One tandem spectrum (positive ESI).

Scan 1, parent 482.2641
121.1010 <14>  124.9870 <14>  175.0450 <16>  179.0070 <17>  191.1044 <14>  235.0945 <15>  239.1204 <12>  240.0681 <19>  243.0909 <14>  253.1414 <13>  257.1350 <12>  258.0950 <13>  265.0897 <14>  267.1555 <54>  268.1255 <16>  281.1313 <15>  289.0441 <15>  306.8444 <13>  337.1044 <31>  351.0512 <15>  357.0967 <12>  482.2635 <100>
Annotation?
By mass alone: 121.1010 C9H13+. No confident formula. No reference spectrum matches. Eluted at 3.3 min.

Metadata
Sample origin: Homo sapiens
Acquired on: maXis
Study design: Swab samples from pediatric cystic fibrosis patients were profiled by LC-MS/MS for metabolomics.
Clinical group: pediatric cystic fibrosis
Method: maXis LC-MS/MS
Dataset: Pediatric CF samples
